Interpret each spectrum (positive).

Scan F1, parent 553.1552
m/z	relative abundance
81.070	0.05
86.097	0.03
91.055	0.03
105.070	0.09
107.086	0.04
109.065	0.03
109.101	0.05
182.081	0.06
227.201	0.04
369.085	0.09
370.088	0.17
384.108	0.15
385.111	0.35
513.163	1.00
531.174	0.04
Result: Fragments with one fitting formula: 109.101 C8H13+, 105.070 C8H9+. Observed at 12.8 min.

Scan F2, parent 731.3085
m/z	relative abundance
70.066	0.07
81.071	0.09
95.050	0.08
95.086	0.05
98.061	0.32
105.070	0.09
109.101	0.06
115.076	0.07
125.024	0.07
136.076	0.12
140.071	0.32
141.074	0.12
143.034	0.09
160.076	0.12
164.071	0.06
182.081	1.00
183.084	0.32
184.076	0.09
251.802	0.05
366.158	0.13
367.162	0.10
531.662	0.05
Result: Fragments with one fitting formula: 143.034 C6H7O4+, 140.071 C7H10NO2+, 136.076 C8H10NO+, 125.024 C6H5O3+, 115.076 C6H11O2+, 109.101 C8H13+, 105.070 C8H9+, 98.061 C5H8NO+, 95.086 C7H11+, 95.050 C6H7O+, 70.066 C4H8N+. Observed at 12.8 min.

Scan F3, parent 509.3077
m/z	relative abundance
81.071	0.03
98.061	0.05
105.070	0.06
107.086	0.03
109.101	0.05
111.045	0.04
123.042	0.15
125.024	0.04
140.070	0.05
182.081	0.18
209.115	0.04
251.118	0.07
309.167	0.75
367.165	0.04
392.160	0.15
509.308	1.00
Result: Fragments with one fitting formula: 125.024 C6H5O3+, 109.101 C8H13+, 105.070 C8H9+, 98.061 C5H8NO+. Observed at 12.8 min.

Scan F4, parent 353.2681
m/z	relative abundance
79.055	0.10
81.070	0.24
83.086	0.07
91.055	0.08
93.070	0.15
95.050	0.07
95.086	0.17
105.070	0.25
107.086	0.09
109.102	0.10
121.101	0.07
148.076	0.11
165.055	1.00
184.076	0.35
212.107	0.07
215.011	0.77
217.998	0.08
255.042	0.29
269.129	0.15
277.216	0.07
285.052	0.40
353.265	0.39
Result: Fragments with one fitting formula: 148.076 C9H10NO+, 121.101 C9H13+, 109.102 C8H13+, 107.086 C8H11+, 105.070 C8H9+, 95.086 C7H11+, 95.050 C6H7O+, 93.070 C7H9+, 91.055 C7H7+, 81.070 C6H9+, 79.055 C6H7+. Observed at 12.8 min.

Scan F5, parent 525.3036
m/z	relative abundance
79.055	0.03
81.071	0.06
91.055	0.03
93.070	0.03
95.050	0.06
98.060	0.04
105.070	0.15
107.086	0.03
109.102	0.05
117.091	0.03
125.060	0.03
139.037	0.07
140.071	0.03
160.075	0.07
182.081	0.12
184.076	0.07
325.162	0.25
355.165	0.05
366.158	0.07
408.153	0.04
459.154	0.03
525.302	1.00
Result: Fragments with one fitting formula: 140.071 C7H10NO2+, 125.060 C7H9O2+, 117.091 C6H13O2+, 109.102 C8H13+, 107.086 C8H11+, 105.070 C8H9+, 98.060 C5H8NO+, 95.050 C6H7O+, 93.070 C7H9+, 91.055 C7H7+, 81.071 C6H9+, 79.055 C6H7+. Observed at 12.9 min.

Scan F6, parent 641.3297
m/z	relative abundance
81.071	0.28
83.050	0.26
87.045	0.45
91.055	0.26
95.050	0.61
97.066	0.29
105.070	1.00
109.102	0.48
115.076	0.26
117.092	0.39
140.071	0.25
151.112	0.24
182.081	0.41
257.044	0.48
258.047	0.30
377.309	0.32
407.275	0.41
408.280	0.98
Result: Fragments with one fitting formula: 140.071 C7H10NO2+, 115.076 C6H11O2+, 109.102 C8H13+, 105.070 C8H9+, 95.050 C6H7O+, 87.045 C4H7O2+, 83.050 C5H7O+. Observed at 13.0 min.

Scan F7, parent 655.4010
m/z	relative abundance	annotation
81.071	0.14	C6H9+
91.919	0.05
93.070	0.08	C7H9+
95.086	0.08	C7H11+
97.066	0.06	C6H9O+
105.070	0.31	C8H9+
107.086	0.06	C8H11+
109.102	0.39	C8H13+
111.045	0.05	C6H7O2+
123.117	0.08	C9H15+
127.112	0.11	C8H15O+
133.102	0.18	C10H13+
140.070	0.07
182.081	0.13
223.132	0.08	C11H20NaO3+
279.084	0.06	C12H16NaO6+
307.038	0.07
367.158	0.06	C13H28NaO10+
406.308	0.06	C25H42O4+•
409.259	0.27	C23H37O6+
450.853	0.07
655.404	1.00	C33H60NaO11+ (precursor)
Result: C33H60NaO11+; most likely C33H60O11 as [M+Na]+. No structure assigned. This scan alone may not settle the call. Confidence 0.85. Observed at 13.0 min.

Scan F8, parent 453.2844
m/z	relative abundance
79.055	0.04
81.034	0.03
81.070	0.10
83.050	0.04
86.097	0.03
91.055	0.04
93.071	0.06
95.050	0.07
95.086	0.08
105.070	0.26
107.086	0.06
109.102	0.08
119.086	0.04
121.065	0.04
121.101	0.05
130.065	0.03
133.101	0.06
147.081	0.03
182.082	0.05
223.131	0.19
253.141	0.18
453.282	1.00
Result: Fragments with one fitting formula: 133.101 C10H13+, 130.065 C9H8N+, 121.101 C9H13+, 121.065 C8H9O+, 119.086 C9H11+, 109.102 C8H13+, 107.086 C8H11+, 105.070 C8H9+, 95.086 C7H11+, 95.050 C6H7O+, 91.055 C7H7+, 86.097 C5H12N+, 83.050 C5H7O+, 81.070 C6H9+. Often a marker: 91.055 (benzyl or tropylium); isomers are possible. Observed at 13.0 min.

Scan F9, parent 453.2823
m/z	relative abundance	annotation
79.055	0.01	C6H7+
81.070	0.03	C6H9+
86.097	0.01
91.055	0.02	C7H7+
93.070	0.02	C7H9+
95.050	0.02	C6H7O+
95.086	0.01	C7H11+
105.070	0.06	C8H9+
107.086	0.02	C8H11+
109.102	0.07	C8H13+
111.005	0.02	C3H4NaO3+
115.039	0.01
123.117	0.01
133.101	0.02	C10H13+
151.112	0.01	C10H15O+
182.082	0.01
198.128	0.01
209.115	0.02	C10H18NaO3+
223.130	0.24	C11H20NaO3+
253.141	0.22	C12H22NaO4+
453.282	1.00	C23H42NaO7+ (precursor)
Result: C23H42NaO7+; most likely C23H42O7 as [M+Na]+. No structure assigned. Confidence 0.83. Observed at 13.0 min.

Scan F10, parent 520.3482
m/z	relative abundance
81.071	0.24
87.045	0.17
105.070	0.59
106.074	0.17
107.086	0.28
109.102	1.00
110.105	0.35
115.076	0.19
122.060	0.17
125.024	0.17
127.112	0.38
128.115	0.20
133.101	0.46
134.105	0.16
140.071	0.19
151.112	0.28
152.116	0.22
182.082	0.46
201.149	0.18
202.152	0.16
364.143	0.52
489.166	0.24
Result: Fragments with one fitting formula: 151.112 C10H15O+, 140.071 C7H10NO2+, 133.101 C10H13+, 127.112 C8H15O+, 125.024 C6H5O3+, 122.060 C7H8NO+, 115.076 C6H11O2+, 109.102 C8H13+, 107.086 C8H11+, 105.070 C8H9+, 87.045 C4H7O2+, 81.071 C6H9+. Observed at 13.1 min.

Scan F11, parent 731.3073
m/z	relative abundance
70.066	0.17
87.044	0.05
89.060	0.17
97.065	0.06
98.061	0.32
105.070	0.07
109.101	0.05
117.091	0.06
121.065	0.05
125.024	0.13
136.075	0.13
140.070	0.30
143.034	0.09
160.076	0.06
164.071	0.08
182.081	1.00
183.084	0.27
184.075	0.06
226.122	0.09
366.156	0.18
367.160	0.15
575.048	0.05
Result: Fragments with one fitting formula: 125.024 C6H5O3+, 117.091 C6H13O2+, 105.070 C8H9+, 98.061 C5H8NO+, 97.065 C6H9O+, 89.060 C4H9O2+, 70.066 C4H8N+. Often a marker: 89.060 (polyethylene glycol unit), 70.066 (proline immonium); isomers are possible. Observed at 13.1 min.

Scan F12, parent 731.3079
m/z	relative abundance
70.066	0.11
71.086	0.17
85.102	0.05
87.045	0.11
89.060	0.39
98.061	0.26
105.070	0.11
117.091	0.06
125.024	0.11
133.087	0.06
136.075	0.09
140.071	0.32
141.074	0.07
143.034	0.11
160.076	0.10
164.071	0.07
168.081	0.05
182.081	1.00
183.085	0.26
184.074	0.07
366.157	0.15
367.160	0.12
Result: Fragments with one fitting formula: 143.034 C6H7O4+, 140.071 C7H10NO2+, 125.024 C6H5O3+, 117.091 C6H13O2+, 105.070 C8H9+, 98.061 C5H8NO+, 89.060 C4H9O2+, 87.045 C4H7O2+, 70.066 C4H8N+. Often a marker: 89.060 (polyethylene glycol unit); isomers are possible. Observed at 13.1 min.

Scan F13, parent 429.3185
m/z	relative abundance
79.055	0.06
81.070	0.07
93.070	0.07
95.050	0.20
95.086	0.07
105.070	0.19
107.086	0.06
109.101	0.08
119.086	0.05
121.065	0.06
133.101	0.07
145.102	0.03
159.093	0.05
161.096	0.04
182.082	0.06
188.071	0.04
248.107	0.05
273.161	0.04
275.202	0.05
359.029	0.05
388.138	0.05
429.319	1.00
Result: Likely siloxane background ion. This scan alone may not settle the call. Confidence 0.93. Observed at 13.2 min.

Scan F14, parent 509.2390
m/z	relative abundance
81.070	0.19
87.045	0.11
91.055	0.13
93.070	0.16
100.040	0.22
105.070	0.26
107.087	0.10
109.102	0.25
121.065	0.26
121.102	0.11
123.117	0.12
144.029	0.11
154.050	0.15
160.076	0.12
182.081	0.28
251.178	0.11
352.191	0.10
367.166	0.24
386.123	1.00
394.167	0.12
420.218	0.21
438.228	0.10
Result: Fragments with one fitting formula: 160.076 C10H10NO+, 154.050 C7H8NO3+, 144.029 C5H6NO4+, 123.117 C9H15+, 121.102 C9H13+, 121.065 C8H9O+, 109.102 C8H13+, 105.070 C8H9+, 100.040 C4H6NO2+, 93.070 C7H9+, 91.055 C7H7+, 87.045 C4H7O2+, 81.070 C6H9+. Observed at 13.3 min.

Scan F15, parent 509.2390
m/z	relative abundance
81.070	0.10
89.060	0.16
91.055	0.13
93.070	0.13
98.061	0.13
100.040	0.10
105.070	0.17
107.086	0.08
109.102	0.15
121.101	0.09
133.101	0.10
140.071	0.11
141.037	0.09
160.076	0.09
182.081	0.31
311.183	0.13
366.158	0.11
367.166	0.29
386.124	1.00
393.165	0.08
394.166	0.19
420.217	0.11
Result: Fragments with one fitting formula: 160.076 C10H10NO+, 140.071 C7H10NO2+, 133.101 C10H13+, 121.101 C9H13+, 109.102 C8H13+, 107.086 C8H11+, 105.070 C8H9+, 100.040 C4H6NO2+, 98.061 C5H8NO+, 93.070 C7H9+, 91.055 C7H7+, 89.060 C4H9O2+, 81.070 C6H9+. Often a marker: 89.060 (polyethylene glycol unit); isomers are possible. Observed at 13.3 min.

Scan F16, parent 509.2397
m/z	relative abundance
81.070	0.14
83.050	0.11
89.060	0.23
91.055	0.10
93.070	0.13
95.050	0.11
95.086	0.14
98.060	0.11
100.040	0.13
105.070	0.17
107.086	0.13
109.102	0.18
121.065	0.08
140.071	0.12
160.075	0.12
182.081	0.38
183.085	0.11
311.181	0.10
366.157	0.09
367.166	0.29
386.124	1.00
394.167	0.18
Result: Fragments with one fitting formula: 140.071 C7H10NO2+, 109.102 C8H13+, 107.086 C8H11+, 105.070 C8H9+, 100.040 C4H6NO2+, 98.060 C5H8NO+, 95.086 C7H11+, 95.050 C6H7O+, 93.070 C7H9+, 91.055 C7H7+, 89.060 C4H9O2+, 83.050 C5H7O+, 81.070 C6H9+. Often a marker: 89.060 (polyethylene glycol unit); isomers are possible. Formula candidates: C27H33N4O6+ (92% of fragment height). Observed at 13.3 min.

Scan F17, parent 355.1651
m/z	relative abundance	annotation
79.055	0.14	C6H7+
81.071	0.27	C6H9+
91.058	0.14
95.086	0.28	C7H11+
97.102	0.11	C7H13+
105.070	1.00	C8H9+
107.086	0.13	C8H11+
109.101	0.14	C8H13+
120.081	0.10	C8H10N+
130.065	0.19	C9H8N+
131.069	0.11
133.102	0.11	C10H13+
174.091	0.12	C11H12NO+
175.095	0.16
215.130	0.33	C14H17NO+•
216.135	0.41
217.138	0.47
218.144	0.11
254.117	0.12
255.121	0.17
256.124	0.35
339.161	0.66
Result: Tentatively Asperorydine H, CNc1cccc2c1C(=O)C1C3C(O)=C(C(C)=O)C(=O)N3C(C)(C)C1C2 (C20H22N2O4, [M+H]+). This scan alone may not settle the call. Confidence 0.60. Observed at 13.4 min.
Candidates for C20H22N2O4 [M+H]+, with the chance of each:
- 0.60 Asperorydine H, CNc1cccc2c1C(=O)C1C3C(O)=C(C(C)=O)C(=O)N3C(C)(C)C1C2
- 0.40 none of these

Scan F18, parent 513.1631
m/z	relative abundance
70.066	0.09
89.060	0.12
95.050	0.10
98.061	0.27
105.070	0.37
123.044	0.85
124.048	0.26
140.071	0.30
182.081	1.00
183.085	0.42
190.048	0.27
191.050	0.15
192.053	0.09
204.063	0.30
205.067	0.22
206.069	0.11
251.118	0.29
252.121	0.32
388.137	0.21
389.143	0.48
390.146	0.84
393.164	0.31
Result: Fragments with one fitting formula: 140.071 C7H10NO2+, 123.044 C7H7O2+, 105.070 C8H9+, 98.061 C5H8NO+, 89.060 C4H9O2+. Observed at 13.5 min.

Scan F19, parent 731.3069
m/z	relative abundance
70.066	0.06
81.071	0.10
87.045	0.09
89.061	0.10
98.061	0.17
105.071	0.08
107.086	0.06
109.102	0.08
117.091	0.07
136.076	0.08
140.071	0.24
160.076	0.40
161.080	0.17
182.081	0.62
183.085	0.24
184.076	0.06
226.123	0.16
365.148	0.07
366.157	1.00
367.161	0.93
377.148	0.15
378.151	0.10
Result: The ion at 366.157 would be the monomer if this is a proton-bound dimer. Fragments with one fitting formula: 160.076 C10H10NO+, 140.071 C7H10NO2+, 136.076 C8H10NO+, 117.091 C6H13O2+, 109.102 C8H13+, 107.086 C8H11+, 105.071 C8H9+. Observed at 13.5 min.

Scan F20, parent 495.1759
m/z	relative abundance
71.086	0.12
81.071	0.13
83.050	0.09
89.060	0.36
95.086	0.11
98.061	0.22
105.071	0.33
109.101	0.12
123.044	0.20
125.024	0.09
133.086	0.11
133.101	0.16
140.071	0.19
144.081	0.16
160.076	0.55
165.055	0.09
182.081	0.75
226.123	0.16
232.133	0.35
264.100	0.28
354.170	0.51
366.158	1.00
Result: Fragments with one fitting formula: 160.076 C10H10NO+, 144.081 C10H10N+, 140.071 C7H10NO2+, 133.101 C10H13+, 133.086 C6H13O3+, 125.024 C6H5O3+, 123.044 C7H7O2+, 109.101 C8H13+, 105.071 C8H9+, 98.061 C5H8NO+, 95.086 C7H11+, 89.060 C4H9O2+, 83.050 C5H7O+, 71.086 C5H11+. Often a marker: 89.060 (polyethylene glycol unit); isomers are possible. Observed at 13.5 min.

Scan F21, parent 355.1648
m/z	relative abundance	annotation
79.055	0.18	C6H7+
81.071	0.55	C6H9+
83.087	0.24	C6H11+
91.055	0.12	C7H7+
93.071	0.16	C7H9+
95.086	0.36	C7H11+
97.102	0.18	C7H13+
101.060	0.15	C5H9O2+
103.055	0.14	C8H7+
105.070	1.00	C8H9+
109.102	0.37	C8H13+
119.086	0.16	C9H11+
130.066	0.22	C9H8N+
168.081	0.29	C12H10N+
170.097	0.19	C12H12N+
212.144	0.69	C15H18N+
215.131	0.27	C14H17NO+•
216.134	0.34
217.137	0.45
224.144	0.13	C16H18N+
256.124	0.49
339.161	0.76
Result: Tentatively Asperorydine H, CNc1cccc2c1C(=O)C1C3C(O)=C(C(C)=O)C(=O)N3C(C)(C)C1C2 (C20H22N2O4, [M+H]+). This scan alone may not settle the call. Confidence 0.58. Observed at 13.5 min.
Candidates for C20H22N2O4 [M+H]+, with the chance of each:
- 0.58 Asperorydine H, CNc1cccc2c1C(=O)C1C3C(O)=C(C(C)=O)C(=O)N3C(C)(C)C1C2
- 0.42 none of these

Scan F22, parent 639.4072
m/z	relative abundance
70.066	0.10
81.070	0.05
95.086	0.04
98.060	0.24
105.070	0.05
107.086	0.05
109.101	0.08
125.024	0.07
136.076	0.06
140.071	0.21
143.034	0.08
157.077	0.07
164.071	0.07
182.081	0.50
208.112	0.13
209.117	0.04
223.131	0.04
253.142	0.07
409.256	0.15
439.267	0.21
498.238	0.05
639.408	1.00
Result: Fragments with one fitting formula: 157.077 C10H9N2+, 140.071 C7H10NO2+, 136.076 C8H10NO+, 125.024 C6H5O3+, 109.101 C8H13+, 107.086 C8H11+, 105.070 C8H9+, 98.060 C5H8NO+, 95.086 C7H11+, 81.070 C6H9+. Observed at 13.6 min.

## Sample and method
Source given for the study: Streptomyces
Acquired on: Q Exactive
Extract: methanol
Genotype: wild type
Project: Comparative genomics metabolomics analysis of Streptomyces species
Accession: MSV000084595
